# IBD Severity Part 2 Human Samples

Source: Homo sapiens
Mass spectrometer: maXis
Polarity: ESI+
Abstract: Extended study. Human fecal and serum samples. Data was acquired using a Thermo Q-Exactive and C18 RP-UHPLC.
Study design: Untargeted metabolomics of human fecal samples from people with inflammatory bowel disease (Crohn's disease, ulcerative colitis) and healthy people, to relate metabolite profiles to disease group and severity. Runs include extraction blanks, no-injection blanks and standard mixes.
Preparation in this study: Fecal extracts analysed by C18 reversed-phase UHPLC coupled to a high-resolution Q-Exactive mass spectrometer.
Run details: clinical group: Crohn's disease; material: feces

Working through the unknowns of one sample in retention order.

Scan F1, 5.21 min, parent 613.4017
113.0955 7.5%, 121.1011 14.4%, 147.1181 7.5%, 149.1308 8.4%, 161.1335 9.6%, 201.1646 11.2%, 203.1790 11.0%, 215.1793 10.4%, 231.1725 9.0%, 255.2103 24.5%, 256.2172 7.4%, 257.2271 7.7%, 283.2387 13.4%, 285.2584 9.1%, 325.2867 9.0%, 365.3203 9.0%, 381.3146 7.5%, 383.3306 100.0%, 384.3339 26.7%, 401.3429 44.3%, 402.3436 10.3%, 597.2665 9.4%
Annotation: Ion C33H57O10+, likely [M+H]+ of C33H56O10; structure open. Likely class: Steroids and steroid derivatives. Confidence 0.87.
Fragment ions: m/z 113.0955 C7H13O+; m/z 121.1011 C9H13+; m/z 149.1308 C11H17+; m/z 161.1335 C12H17+; m/z 201.1646 C15H21+; m/z 203.1790 C15H23+; m/z 215.1793 C16H23+; m/z 231.1725 C16H23O+; m/z 255.2103 C19H27+; m/z 257.2271 C19H29+; m/z 283.2387 C21H31+; m/z 285.2584 C21H33+; m/z 325.2867 C24H37+; m/z 383.3306 C27H43O+; m/z 401.3429 C27H45O2+

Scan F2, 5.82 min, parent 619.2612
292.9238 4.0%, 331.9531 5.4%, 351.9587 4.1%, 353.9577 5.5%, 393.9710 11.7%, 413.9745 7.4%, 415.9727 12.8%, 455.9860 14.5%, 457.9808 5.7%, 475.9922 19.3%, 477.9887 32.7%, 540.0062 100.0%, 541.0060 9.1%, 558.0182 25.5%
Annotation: Tentative composition C34H36N4NaO6+. This ion alone may not settle the call. Some main peaks are unassigned, so the spectrum may be mixed.

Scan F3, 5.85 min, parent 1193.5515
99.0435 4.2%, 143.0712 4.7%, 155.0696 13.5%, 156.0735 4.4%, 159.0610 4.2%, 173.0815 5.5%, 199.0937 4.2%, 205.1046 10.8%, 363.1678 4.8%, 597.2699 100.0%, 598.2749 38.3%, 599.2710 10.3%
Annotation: Tentative composition C68H73N8O12+. This ion alone may not settle the call. Some main peaks are unassigned, so the spectrum may be mixed.
